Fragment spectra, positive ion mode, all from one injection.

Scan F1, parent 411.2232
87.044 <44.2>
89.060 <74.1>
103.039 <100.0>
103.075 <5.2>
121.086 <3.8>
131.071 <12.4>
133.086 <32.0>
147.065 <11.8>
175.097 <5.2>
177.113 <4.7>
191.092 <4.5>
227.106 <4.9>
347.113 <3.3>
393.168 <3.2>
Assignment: C18H35O10+; most likely C18H34O10 as [M+H]+. No structure assigned. (p = 0.89). RT = 3.8 min.
Peak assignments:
87.044: C4H7O2+
89.060: C4H9O2+
103.039: C4H7O3+
103.075: C5H11O2+
131.071: C6H11O3+
147.065: C6H11O4+
175.097: C8H15O4+
177.113: C8H17O4+
191.092: C8H15O5+
Possible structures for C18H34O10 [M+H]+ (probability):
O=C1COCCOCCOCCOCCOCCOCCOCCOCCO1 (in silico) 0.15
none of these 0.85

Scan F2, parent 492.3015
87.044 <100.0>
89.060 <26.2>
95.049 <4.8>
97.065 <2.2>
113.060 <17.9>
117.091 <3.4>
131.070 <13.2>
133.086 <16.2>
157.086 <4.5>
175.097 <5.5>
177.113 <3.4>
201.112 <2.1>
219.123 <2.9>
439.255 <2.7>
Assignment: [M+NH4]+ of C20H42O12; a weak lead is OCCOCCOCCOCCOCCOOCCOCCOCCOCCOCCO or something close to it. (p = 0.52). RT = 3.8 min.
Peak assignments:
87.044: C4H7O2+
89.060: C4H9O2+
95.049: C6H7O+
113.060: C6H9O2+
131.070: C6H11O3+
157.086: C8H13O3+
175.097: C8H15O4+
Possible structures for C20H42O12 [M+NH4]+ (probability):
OCCOCCOCCOCCOCCOOCCOCCOCCOCCOCCO 0.20
none of these 0.80

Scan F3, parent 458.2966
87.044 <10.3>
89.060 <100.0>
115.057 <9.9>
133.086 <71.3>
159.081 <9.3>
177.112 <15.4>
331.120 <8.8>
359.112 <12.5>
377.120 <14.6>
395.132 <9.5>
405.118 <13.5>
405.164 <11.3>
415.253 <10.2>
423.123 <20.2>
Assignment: Best ion formula, uncertain: C20H44NO10+. (p = 0.54). RT = 3.9 min.
Peak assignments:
87.044: C4H7O2+
89.060: C4H9O2+
159.081: C11H11O+
177.112: C8H17O4+

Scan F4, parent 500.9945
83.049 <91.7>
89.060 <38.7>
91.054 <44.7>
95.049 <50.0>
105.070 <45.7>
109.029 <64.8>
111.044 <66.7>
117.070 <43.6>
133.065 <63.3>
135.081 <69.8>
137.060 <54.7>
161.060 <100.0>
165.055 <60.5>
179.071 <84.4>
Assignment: Small ions: 137.060 C8H9O2+, 135.081 C9H11O+, 117.070 C9H9+, 111.044 C6H7O2+, 109.029 C6H5O2+, 105.070 C8H9+, 95.049 C6H7O+, 91.054 C7H7+, 89.060 C4H9O2+, 83.049 C5H7O+. No formula scored well. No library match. RT = 4.1 min

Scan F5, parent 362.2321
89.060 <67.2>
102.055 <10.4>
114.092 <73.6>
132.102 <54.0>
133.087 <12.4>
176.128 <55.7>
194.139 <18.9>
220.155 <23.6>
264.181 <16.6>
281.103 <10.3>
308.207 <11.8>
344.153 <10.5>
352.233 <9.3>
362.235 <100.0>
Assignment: Small ions: 132.102 C6H14NO2+, 114.092 C6H12NO+, 102.055 C4H8NO2+, 89.060 C4H9O2+. No formula scored well. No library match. RT = 4.3 min

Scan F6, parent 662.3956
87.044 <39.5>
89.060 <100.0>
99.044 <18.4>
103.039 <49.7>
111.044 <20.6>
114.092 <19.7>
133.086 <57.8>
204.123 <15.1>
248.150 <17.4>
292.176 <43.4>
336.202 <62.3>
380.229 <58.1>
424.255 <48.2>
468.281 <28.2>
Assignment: Ranked ion formulas (unconfirmed): C29H60NO15+, score 0.52. If C29H60NO15+: peaks explained: 468.281 C21H42NO10+, 424.255 C19H38NO9+, 380.229 C17H34NO8+, 336.202 C15H30NO7+, 292.176 C13H26NO6+, 248.150 C11H22NO5+, 204.123 C9H18NO4+, 111.044 C6H7O2+, 103.039 C4H7O3+, 99.044 C5H7O2+, 89.060 C4H9O2+, 87.044 C4H7O2+. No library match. RT = 4.6 min

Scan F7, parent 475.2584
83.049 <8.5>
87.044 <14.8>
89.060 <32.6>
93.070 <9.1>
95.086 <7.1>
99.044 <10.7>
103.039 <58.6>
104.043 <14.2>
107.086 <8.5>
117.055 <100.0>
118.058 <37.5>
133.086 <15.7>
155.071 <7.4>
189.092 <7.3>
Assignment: C19H40NO12+; most likely C19H36O12 as [M+NH4]+. No structure assigned. What was isolated is the M+1 isotope of that ion. (p = 0.83). RT = 4.7 min

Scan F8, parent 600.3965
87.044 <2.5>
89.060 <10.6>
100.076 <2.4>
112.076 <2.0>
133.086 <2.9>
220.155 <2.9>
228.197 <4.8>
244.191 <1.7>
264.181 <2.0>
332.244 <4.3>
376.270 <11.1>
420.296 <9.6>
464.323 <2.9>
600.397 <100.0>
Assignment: Ranked ion formulas (unconfirmed): C28H58NO12+, score 0.67. If C28H58NO12+: assigned ions: 464.323 C23H46NO8+, 420.296 C21H42NO7+, 376.270 C19H38NO6+, 332.244 C17H34NO5+, 264.181 C12H26NO5+, 244.191 C13H26NO3+, 228.197 C13H26NO2+, 220.155 C10H22NO4+, 89.060 C4H9O2+, 87.044 C4H7O2+. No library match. RT = 6.0 min

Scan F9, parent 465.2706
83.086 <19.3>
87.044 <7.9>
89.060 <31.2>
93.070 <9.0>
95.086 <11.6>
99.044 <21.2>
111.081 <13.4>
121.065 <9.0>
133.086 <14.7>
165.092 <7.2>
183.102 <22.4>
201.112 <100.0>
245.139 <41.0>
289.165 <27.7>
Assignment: C22H41O10+; most likely C22H40O10 as [M+H]+. No structure assigned. (p = 0.85). RT = 6.0 min.
Peak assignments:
83.086: C6H11+
87.044: C4H7O2+
89.060: C4H9O2+
93.070: C7H9+
95.086: C7H11+
99.044: C5H7O2+
111.081: C7H11O+
121.065: C8H9O+
165.092: C10H13O2+
183.102: C10H15O3+
201.112: C10H17O4+
245.139: C12H21O5+
289.165: C14H25O6+ loss of C8H16O4
Possible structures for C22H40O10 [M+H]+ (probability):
O=C1CCCCCCC(=O)OCCOCCOCCOCCOCCOCCOCCO1 (in silico) 0.10
none of these 0.90

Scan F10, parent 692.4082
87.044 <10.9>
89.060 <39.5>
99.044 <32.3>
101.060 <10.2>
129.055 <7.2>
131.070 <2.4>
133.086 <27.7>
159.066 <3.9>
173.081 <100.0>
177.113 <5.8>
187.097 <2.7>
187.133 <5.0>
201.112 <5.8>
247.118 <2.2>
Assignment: C30H62NO16+; most likely C30H58O16 as [M+NH4]+. No structure assigned. This scan alone may not settle the call. (p = 0.79). RT = 6.2 min.
Peak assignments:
87.044: C4H7O2+
89.060: C4H9O2+
99.044: C5H7O2+
101.060: C5H9O2+
129.055: C6H9O3+
173.081: C8H13O4+
177.113: C8H17O4+
187.133: C10H19O3+
201.112: C10H17O4+
Possible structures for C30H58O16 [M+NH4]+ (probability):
CCOC(=O)CCOCCOCCOCCOCCOCCOCCOCCOCCOCCOCCOCCOCC(=O)OC 0.22
COC(=O)CCOCCOCCOCCOCCOCCOCCOCCOCCOCCOCCOCCOCCC(=O)OC 0.05
CCOC(=O)CCOCCOCCOCCOCCOCCOCCOCCOCCOCCOCCOCCOCCC(=O)O 0.03
COC(=O)COCCOCCOCCOCCOCCOCCOCCOCCOCCOCCOCCOCCOCC1CO1 (in silico) 0.03
none of these 0.67

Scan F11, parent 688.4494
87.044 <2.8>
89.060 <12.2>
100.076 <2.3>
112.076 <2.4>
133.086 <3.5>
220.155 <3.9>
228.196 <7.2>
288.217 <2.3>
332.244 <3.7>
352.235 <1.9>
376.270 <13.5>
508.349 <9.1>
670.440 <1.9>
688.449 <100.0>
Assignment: Precursor loses H2O to 670.440. Ranked ion formulas (unconfirmed): C32H66NO14+, score 0.84. If C32H66NO14+: fragments: 670.440 C32H64NO13+, 508.349 C25H50NO9+, 376.270 C19H38NO6+, 332.244 C17H34NO5+, 288.217 C15H30NO4+, 228.196 C13H26NO2+, 220.155 C10H22NO4+, 112.076 C6H10NO+, 100.076 C5H10NO+, 89.060 C4H9O2+, 87.044 C4H7O2+. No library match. RT = 6.2 min

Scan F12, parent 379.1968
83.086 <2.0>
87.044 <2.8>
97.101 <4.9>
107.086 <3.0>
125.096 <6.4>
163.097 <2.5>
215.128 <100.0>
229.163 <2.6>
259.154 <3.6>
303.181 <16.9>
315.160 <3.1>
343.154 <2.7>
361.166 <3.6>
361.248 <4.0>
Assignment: Best ion formula, uncertain: C17H31O9+. (p = 0.57). RT = 6.4 min.
Peak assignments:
97.101: C7H13+
125.096: C8H13O+
215.128: C11H19O4+ loss of C6H12O5
303.181: C15H27O6+ loss of C2H4O3

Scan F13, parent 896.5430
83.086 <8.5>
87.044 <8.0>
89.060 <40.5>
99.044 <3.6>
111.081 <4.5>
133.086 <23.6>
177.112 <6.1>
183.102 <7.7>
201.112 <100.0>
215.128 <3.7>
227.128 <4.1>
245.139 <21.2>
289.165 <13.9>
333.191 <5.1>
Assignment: Small ions: 89.060 C4H9O2+, 87.044 C4H7O2+, 83.086 C6H11+. No formula scored well. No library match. RT = 6.7 min

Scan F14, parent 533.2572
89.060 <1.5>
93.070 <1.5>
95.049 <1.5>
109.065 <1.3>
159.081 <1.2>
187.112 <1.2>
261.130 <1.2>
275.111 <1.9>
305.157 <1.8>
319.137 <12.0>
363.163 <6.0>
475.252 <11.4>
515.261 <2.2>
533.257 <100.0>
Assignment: C23H42NaO12+; most likely C23H42O12 as [M+Na]+. No structure assigned. Likely class: Carboxylic acids and derivatives. This scan alone may not settle the call. (p = 0.89). RT = 6.7 min.
Peak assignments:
89.060: C4H9O2+
93.070: C7H9+
95.049: C6H7O+
109.065: C7H9O+
159.081: C11H11O+
187.112: C13H15O+
261.130: C10H22NaO6+
275.111: C10H20NaO7+
305.157: C12H26NaO7+
319.137: C12H24NaO8+
363.163: C14H28NaO9+ loss of C9H14O3
475.252: C21H40NaO10+ loss of C2H2O2
533.257: C23H42NaO12+ (precursor)

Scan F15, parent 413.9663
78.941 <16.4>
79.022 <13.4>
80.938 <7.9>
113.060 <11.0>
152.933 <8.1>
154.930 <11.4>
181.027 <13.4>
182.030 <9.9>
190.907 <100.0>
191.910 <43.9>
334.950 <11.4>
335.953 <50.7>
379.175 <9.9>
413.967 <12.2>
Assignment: Small ions: 113.060 C6H9O2+. No formula scored well. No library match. RT = 7.0 min

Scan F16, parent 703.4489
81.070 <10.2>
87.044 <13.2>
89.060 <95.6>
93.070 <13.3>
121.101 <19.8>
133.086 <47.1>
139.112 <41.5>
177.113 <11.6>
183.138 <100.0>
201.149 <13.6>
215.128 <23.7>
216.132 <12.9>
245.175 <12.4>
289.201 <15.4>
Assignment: Best ion formula, uncertain: C33H67O15+. Another ion of the same compound would help confirm this. (p = 0.89). RT = 7.3 min.
Peak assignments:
81.070: C6H9+
87.044: C4H7O2+
89.060: C4H9O2+
93.070: C7H9+
121.101: C9H13+
139.112: C9H15O+
177.113: C8H17O4+
183.138: C11H19O2+
201.149: C11H21O3+
215.128: C11H19O4+
245.175: C13H25O4+
289.201: C15H29O5+

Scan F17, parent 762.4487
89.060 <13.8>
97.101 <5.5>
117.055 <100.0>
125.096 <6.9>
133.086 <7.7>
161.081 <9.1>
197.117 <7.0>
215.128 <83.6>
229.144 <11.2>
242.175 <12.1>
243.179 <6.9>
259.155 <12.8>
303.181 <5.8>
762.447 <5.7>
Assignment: Small ions: 161.081 C7H13O4+, 125.096 C8H13O+, 117.055 C5H9O3+, 97.101 C7H13+, 89.060 C4H9O2+. No formula scored well. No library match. RT = 7.7 min

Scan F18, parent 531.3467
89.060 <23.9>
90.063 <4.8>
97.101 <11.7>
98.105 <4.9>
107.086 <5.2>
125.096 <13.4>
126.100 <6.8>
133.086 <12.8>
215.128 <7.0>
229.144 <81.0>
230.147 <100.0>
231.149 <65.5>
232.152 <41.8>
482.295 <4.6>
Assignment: Small ions: 125.096 C8H13O+, 107.086 C8H11+, 97.101 C7H13+, 89.060 C4H9O2+. No formula scored well. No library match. RT = 7.9 min

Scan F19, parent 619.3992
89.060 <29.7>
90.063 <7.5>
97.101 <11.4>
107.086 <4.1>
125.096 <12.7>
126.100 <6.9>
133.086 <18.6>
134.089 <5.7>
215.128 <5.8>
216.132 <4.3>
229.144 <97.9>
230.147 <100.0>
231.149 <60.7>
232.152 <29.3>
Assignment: Small ions: 125.096 C8H13O+, 97.101 C7H13+, 89.060 C4H9O2+. No formula scored well. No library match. RT = 8.0 min

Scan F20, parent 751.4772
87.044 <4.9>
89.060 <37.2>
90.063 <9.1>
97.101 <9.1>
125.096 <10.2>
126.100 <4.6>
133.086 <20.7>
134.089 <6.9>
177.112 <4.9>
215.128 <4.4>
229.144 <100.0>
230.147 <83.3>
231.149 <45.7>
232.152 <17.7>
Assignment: Small ions: 125.096 C8H13O+, 97.101 C7H13+, 89.060 C4H9O2+. No formula scored well. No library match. RT = 8.1 min

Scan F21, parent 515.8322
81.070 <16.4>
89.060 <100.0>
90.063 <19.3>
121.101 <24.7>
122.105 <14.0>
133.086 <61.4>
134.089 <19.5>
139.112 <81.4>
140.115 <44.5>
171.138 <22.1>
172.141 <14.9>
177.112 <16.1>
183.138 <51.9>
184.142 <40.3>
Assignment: Small ions: 171.138 C10H19O2+, 139.112 C9H15O+, 121.101 C9H13+, 89.060 C4H9O2+, 81.070 C6H9+. No formula scored well. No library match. RT = 8.3 min

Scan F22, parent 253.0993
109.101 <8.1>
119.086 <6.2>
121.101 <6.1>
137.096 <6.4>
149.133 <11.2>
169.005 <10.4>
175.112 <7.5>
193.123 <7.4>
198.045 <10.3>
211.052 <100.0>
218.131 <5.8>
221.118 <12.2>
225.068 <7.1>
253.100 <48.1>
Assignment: Reads as metal adduct ion. (p = 0.56). RT = 8.4 min

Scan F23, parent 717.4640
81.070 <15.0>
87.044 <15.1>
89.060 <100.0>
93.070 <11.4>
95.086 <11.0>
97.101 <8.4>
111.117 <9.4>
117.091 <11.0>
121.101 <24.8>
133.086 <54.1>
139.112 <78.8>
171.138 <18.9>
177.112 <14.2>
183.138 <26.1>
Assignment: Best ion formula, uncertain: C34H69O15+. Another ion of the same compound would help confirm this. (p = 0.90). RT = 8.5 min.
Peak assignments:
81.070: C6H9+
87.044: C4H7O2+
89.060: C4H9O2+
93.070: C7H9+
95.086: C7H11+
97.101: C7H13+
111.117: C8H15+
117.091: C6H13O2+
121.101: C9H13+
139.112: C9H15O+
171.138: C10H19O2+
177.112: C8H17O4+
183.138: C11H19O2+

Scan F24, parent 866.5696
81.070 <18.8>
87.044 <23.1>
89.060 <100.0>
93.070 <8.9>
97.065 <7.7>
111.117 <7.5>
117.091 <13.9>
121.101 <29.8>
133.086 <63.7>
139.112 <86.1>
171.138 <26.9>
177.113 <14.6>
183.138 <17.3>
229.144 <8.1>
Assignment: Small ions: 171.138 C10H19O2+, 139.112 C9H15O+, 121.101 C9H13+, 117.091 C6H13O2+, 111.117 C8H15+, 97.065 C6H9O+, 93.070 C7H9+, 89.060 C4H9O2+, 87.044 C4H7O2+, 81.070 C6H9+. No formula scored well. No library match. RT = 8.6 min

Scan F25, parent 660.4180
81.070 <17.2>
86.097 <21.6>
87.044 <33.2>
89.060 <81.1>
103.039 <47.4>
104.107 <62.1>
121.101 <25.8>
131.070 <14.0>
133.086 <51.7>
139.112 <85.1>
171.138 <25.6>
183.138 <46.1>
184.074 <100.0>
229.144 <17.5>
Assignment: Small ions: 171.138 C10H19O2+, 139.112 C9H15O+, 131.070 C6H11O3+, 121.101 C9H13+, 104.107 C5H14NO+, 103.039 C4H7O3+, 89.060 C4H9O2+, 87.044 C4H7O2+, 86.097 C5H12N+, 81.070 C6H9+. No formula scored well. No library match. RT = 8.6 min

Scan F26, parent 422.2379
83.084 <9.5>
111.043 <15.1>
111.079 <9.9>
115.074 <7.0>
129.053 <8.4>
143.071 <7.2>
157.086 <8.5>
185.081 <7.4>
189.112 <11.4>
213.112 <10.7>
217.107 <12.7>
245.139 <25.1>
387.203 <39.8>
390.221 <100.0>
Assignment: Small ions: 157.086 C8H13O3+, 143.071 C7H11O3+. No formula scored well. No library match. RT = 8.7 min

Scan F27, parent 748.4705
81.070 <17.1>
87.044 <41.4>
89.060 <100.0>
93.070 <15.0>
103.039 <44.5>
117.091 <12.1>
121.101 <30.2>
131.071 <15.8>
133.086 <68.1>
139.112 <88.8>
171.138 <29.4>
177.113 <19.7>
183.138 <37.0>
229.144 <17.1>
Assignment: Ranked ion formulas (unconfirmed): C34H70NO16+, score 0.52. If right, neutral C34H66O16, [M+NH4]+. If C34H70NO16+: main product ions: 229.144 C12H21O4+, 183.138 C11H19O2+, 177.113 C8H17O4+, 171.138 C10H19O2+, 139.112 C9H15O+, 131.071 C6H11O3+, 121.101 C9H13+, 117.091 C6H13O2+, 103.039 C4H7O3+, 93.070 C7H9+, 89.060 C4H9O2+, 87.044 C4H7O2+, 81.070 C6H9+. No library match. RT = 8.7 min

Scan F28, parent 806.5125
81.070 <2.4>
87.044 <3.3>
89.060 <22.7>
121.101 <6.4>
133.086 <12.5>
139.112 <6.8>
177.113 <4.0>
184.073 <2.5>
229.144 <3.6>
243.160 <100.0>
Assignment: Small ions: 139.112 C9H15O+, 121.101 C9H13+, 89.060 C4H9O2+. No formula scored well. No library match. RT = 8.8 min

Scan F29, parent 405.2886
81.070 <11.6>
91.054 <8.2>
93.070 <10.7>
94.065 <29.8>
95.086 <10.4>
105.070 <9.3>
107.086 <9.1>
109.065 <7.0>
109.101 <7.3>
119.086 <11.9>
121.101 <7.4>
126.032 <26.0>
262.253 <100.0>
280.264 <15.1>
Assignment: Best ion formula, uncertain: C20H42N2O4P+. (p = 0.54). RT = 8.8 min.
Peak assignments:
81.070: C6H9+
91.054: C7H7+
93.070: C7H9+
94.065: C6H8N+
95.086: C7H11+
105.070: C8H9+
107.086: C8H11+
109.065: C7H9O+
109.101: C8H13+
119.086: C9H11+
121.101: C9H13+
126.032: C2H9NO3P+
262.253: C18H32N+ loss of C2H10NO4P
280.264: C18H34NO+ loss of C2H8NO3P
Possible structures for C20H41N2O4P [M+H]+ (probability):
CCCCCCCCCC=CCCC=CC(O)C(N)COP(=O)(O)CCN (in silico) 0.13
none of these 0.87

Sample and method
Source given for the study: environmental samples
Acquired on: Q Exactive
Material: coastal water dissolved organic matter (PPL extract)
Data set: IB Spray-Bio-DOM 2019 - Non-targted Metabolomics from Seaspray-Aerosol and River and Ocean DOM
